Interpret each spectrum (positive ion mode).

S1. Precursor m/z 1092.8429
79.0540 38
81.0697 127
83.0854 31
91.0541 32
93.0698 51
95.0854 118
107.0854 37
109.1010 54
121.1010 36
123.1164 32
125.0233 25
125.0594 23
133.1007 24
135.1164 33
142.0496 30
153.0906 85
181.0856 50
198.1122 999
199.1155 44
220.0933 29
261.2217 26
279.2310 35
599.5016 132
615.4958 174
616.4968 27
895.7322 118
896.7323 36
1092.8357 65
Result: Small ions: 109.1010 C8H13+, 95.0854 C7H11+, 93.0698 C7H9+, 81.0697 C6H9+. tR 649 s.

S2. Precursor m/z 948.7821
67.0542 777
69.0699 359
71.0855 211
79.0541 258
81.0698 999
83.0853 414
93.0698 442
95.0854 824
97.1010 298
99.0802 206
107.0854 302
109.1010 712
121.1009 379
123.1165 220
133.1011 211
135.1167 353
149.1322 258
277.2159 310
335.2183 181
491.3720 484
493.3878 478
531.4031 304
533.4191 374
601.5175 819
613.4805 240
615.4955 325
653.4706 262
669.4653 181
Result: Best ion formula, uncertain: C57H106NO9+. tR 654 s.
Peaks: m/z 67.0542 C5H7+; m/z 69.0699 C5H9+; m/z 71.0855 C5H11+; m/z 79.0541 C6H7+; m/z 81.0698 C6H9+; m/z 83.0853 C6H11+; m/z 93.0698 C7H9+; m/z 95.0854 C7H11+; m/z 97.1010 C7H13+; m/z 99.0802 C6H11O+; m/z 107.0854 C8H11+; m/z 109.1010 C8H13+; m/z 123.1165 C9H15+; m/z 135.1167 C10H15+; m/z 149.1322 C11H17+; m/z 277.2159 C18H29O2+; m/z 491.3720 C30H51O5+; m/z 493.3878 C30H53O5+; m/z 531.4031 C33H55O5+; m/z 533.4191 C33H57O5+; m/z 601.5175 C39H69O4+; m/z 615.4955 C39H67O5+

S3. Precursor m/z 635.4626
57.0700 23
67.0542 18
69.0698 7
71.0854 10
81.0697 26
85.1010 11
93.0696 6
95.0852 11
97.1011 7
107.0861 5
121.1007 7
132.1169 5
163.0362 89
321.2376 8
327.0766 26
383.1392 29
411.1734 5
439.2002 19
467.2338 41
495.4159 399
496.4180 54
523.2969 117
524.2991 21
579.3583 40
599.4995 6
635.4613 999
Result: Small ions: 81.0697 C6H9+, 57.0700 C4H9+. tR 657 s.

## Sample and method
Species: Alternaria
MS platform: Q Exactive
Extract: ethyl acetate
Time: 3 weeks
Method: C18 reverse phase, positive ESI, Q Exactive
Material: fungal culture extract
Dataset: Chemical and Genetic Fungal Diversity
Tags: LCMS, ALTERNARIA
